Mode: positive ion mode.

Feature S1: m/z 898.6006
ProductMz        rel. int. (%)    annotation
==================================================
184.0725         22               C5H15NO4P+
640.4966         5
642.0840         4
838.3742         4
898.5973         100              C52H85NO9P+ (precursor)
Call: Likely the lipid PC 44:10;O (C52H84NO9P, [M+H]+). RT = 4.6 min

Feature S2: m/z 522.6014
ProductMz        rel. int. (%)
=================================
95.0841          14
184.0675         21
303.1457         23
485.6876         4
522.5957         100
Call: Best ion formula, uncertain: C36H76N+. RT = 4.6 min

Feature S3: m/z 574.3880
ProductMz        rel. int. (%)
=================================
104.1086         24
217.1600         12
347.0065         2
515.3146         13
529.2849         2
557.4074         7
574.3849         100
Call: Ion formula C28H58NNaO7P+; adduct and structure open. This scan alone may not settle the call. RT = 4.8 min

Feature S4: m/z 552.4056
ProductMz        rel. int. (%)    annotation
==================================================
104.1073         15               C5H14NO+
135.0112         16
184.0746         34               C12H10NO+
481.3056         2
552.4020         100              C28H59NO7P+ (precursor)
Call: Ion C28H59NO7P+, likely [M+H]+ of C28H58NO7P; structure open. Likely class: Glycerophospholipids. RT = 4.8 min

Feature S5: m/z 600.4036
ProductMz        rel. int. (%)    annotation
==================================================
86.0966          8                C5H12N+
89.0580          18
104.1077         100              C5H14NO+
168.0743         12
301.1523         6                C13H27NaO4P+
337.2018         6
541.3257         93               C27H51NaO7P+ (loss of C3H9N)
542.3267         6
600.3974         42               C30H60NNaO7P+ (precursor)
Call: Ion C30H60NNaO7P+, likely [M+Na]+ of C30H60NO7P; structure open. Likely class: Glycerophospholipids. RT = 4.8 min

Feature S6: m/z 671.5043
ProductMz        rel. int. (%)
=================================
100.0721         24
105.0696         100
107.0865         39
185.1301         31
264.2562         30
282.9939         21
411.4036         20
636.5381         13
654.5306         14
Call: Low-mass fragments fit 107.0865 C8H11+, 105.0696 C8H9+. RT = 5.2 min

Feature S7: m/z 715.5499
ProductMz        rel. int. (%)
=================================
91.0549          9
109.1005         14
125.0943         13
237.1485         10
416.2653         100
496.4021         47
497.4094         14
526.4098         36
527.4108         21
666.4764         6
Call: Low-mass fragments fit 109.1005 C8H13+, 91.0549 C7H7+. RT = 5.3 min

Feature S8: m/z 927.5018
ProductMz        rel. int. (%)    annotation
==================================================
199.1118         6                C14H15O+
286.9877         1                C6H7O13+
649.5183         12               C43H69O4+
650.5208         5
927.4971         100              C47H75O18+ (precursor)
Call: Best ion formula, uncertain: C47H75O18+. RT = 5.4 min

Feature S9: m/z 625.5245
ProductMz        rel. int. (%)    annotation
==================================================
67.0549          18               C5H7+
69.0705          16               C5H9+
71.0861          21               C5H11+
79.0548          23               C6H7+
95.0855          33               C7H11+
119.0860         24               C9H11+
131.0868         31
201.1645         16               C15H21+
341.3063         100              C21H41O3+
625.5204         99               C41H69O4+ (precursor)
Call: Best ion formula, uncertain: C41H69O4+. RT = 5.8 min

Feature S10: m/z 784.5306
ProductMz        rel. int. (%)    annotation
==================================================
116.0693         10
184.0750         18               C12H10NO+
242.2009         11
599.5015         12
642.4856         8
643.4655         14
725.4459         12               C41H67NaO7P+ (loss of C3H9N)
766.5315         6
784.5248         100              C44H76NNaO7P+ (precursor)
Call: Best ion formula, uncertain: C44H76NNaO7P+. This scan alone may not settle the call. RT = 5.8 min

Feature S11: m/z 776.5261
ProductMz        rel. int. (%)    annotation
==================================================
184.0742         3
308.1659         8
575.4744         3
604.5276         1
717.4462         12               C39H67NaO8P+ (loss of C3H9N)
759.5519         1
776.5185         100              C42H76NNaO8P+ (precursor)
Call: Likely the lipid PC 34:4 (C42H76NO8P, [M+Na]+). RT = 5.9 min

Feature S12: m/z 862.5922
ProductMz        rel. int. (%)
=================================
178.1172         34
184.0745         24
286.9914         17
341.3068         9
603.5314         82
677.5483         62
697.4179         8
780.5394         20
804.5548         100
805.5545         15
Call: Tentatively the lipid PC 40:9;O (C48H78NO9P, [M+NH4]+). What was isolated is the M+1 isotope of that ion. RT = 5.9 min

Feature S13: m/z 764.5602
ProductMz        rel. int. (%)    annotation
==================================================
93.0689          4                C7H9+
184.0756         50               C12H10NO+
185.0770         4
371.0978         2
580.5213         7
622.4835         2                C33H69NO7P+
623.4978         16
623.5414         4                C42H71O3+
747.4805         4
764.5573         100              C44H79NO7P+ (precursor)
Call: Best ion formula, uncertain: C44H79NO7P+. This scan alone may not settle the call. RT = 6.0 min

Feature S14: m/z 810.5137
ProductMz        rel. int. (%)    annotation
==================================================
86.0944          2
120.9660         6
125.0016         4
185.0789         1                C7H14NaO4+
625.5200         8
669.4760         2
687.4918         4
702.0143         1
767.4574         5                C43H69NaO8P+ (loss of C2H5N)
810.5028         100              C45H74NNaO8P+ (precursor)
Call: Best ion formula, uncertain: C45H74NNaO8P+. RT = 6.0 min

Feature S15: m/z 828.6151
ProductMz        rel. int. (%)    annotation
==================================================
86.0954          5                C5H12N+
184.0722         38               C5H15NO4P+
185.0753         2
645.4753         1
769.5222         3
808.5809         2
810.6777         4
828.6095         100              C46H87NO9P+ (precursor)
Call: Ion C46H87NO9P+, likely [M+H]+ of C46H86NO9P; structure open. This scan alone may not settle the call. RT = 6.5 min

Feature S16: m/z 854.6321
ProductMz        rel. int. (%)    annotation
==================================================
184.0735         100              C5H15NO4P+
333.2697         3
675.6439         4
854.6290         57               C48H89NO9P+ (precursor)
Call: Ion C48H89NO9P+, likely [M+H]+ of C48H88NO9P; structure open. RT = 6.5 min

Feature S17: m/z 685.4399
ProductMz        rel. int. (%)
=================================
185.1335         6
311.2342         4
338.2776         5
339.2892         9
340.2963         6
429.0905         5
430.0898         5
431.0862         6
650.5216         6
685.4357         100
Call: Best ion formula, uncertain: C42H63NaO4P+. Another ion of the same compound would help confirm this. RT = 6.6 min

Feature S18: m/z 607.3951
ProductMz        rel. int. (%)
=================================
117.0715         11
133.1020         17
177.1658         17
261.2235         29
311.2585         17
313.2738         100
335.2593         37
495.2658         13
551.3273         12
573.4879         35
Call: Precursor loses C4H8 to 551.3273. Low-mass fragments fit 133.1020 C10H13+. RT = 6.6 min

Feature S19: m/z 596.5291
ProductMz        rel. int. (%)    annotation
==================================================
67.0530          18
297.2416         36               C18H33O3+
299.2592         52               C18H35O3+
311.2600         29               C22H33N+•
323.2585         32               C20H35O3+
325.2737         21               C20H37O3+
337.2756         55               C21H37O3+
339.2921         16
561.4904         100              C36H65O4+ (loss of H2O + NH3)
562.4938         19
Call: Ion formula C36H70NO5+; adduct and structure open. Likely class: Glycerolipids. This scan alone may not settle the call. RT = 6.7 min

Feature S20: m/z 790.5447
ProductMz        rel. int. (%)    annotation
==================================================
86.0952          3                C5H12N+
164.0086         4
184.0710         8
605.5490         3                C39H73O4+
628.5455         2
628.5850         6
649.5219         9                C43H69O4+
650.5250         3
748.4872         3                C42H71NO8P+ (loss of C3H6)
790.5363         100              C45H77NO8P+ (precursor)
Call: Best ion formula, uncertain: C45H77NO8P+. This scan alone may not settle the call. RT = 6.7 min

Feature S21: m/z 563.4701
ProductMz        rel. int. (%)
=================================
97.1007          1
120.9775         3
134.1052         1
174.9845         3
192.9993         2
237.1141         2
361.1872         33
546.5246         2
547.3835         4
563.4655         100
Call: Ion formula C33H64NaO5+; adduct and structure open. Another ion of the same compound would help confirm this. RT = 6.7 min

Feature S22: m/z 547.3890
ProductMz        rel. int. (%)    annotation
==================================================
70.0380          19
71.0855          20               C5H11+
73.0276          37               C3H5O2+
89.0056          24               C3H5OS+
105.0007         100              C3H5O2S+
115.0217         39               C5H7OS+
120.9773         83               C3H5OS2+
143.0187         25
149.0591         24               C9H9O2+
361.1862         14               C18H33O3S2+
Call: Best ion formula, uncertain: C30H59O4S2+. RT = 6.7 min.
Possible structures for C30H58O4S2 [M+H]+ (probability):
  CCCCCCCCCCCCOC(=O)CCSSCCC(=O)OCCCCCCCCCCCC: 0.35
  CCCCCCCCCCCCC(CCCCCCCCCCCC)(CSSCCC(=O)O)C(=O)O: 0.04
  something else: 0.61

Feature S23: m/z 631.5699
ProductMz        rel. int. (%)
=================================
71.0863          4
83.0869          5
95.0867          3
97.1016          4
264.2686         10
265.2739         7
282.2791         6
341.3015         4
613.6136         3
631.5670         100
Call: Low-mass fragments fit 97.1016 C7H13+, 71.0863 C5H11+. RT = 7.2 min

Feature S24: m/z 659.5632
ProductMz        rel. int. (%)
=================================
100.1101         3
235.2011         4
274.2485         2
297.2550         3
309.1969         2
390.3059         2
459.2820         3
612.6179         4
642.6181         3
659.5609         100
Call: Ion formula C40H76NaO5+; adduct and structure open. Another ion of the same compound would help confirm this. RT = 7.3 min

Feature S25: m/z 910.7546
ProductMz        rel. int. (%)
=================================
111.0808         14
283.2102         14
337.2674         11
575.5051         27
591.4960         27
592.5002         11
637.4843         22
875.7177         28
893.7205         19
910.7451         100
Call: Precursor loses NH3 to 893.7205. Low-mass fragments fit 111.0808 C7H11O+. RT = 7.3 min

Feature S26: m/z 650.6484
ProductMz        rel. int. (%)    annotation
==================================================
82.0634          4
252.2696         8                C17H34N+
264.2688         26               C18H34N+
278.2805         3
363.1836         5
447.2768         4
591.3085         4
614.6201         8                C42H80NO+ (loss of 2 H2O)
632.6347         100              C42H82NO2+ (loss of H2O)
633.6384         28
Call: Tentatively the lipid Cer 42:1;O2 (C42H83NO3, [M+H]+). This scan alone may not settle the call. RT = 7.4 min

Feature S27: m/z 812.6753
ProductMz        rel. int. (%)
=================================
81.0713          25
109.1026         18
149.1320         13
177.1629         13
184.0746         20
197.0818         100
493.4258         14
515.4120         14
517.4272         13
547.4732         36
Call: Low-mass fragments fit 149.1320 C11H17+. RT = 7.4 min

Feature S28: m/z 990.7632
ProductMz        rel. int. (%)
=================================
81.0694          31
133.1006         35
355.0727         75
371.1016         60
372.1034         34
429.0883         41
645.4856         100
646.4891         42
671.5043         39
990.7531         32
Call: Low-mass fragments fit 133.1006 C10H13+, 81.0694 C6H9+. RT = 7.5 min

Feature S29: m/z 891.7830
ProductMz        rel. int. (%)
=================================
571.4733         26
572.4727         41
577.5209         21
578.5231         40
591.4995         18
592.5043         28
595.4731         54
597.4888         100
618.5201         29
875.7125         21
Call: No annotation. RT = 7.5 min

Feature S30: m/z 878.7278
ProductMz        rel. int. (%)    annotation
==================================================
237.1589         8
533.4513         9
559.4737         30               C36H63O4+
563.5049         7                C36H67O4+
573.4909         7
577.5095         7                C36H67NO4+•
595.4753         11               C39H63O4+
605.5129         15               C38H69O5+
861.6971         8                C56H93O6+ (loss of NH3)
878.7242         100              C56H96NO6+ (precursor)
Call: Best ion formula, uncertain: C56H96NO6+. Likely class: Glycerolipids. RT = 7.5 min

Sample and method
MS platform: 6560 Q-TOF LC/MS
Study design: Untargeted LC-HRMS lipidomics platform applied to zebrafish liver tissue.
Run details: run type: pooled QC
Project: Lipidomics of zebrafish liver tissues
Repository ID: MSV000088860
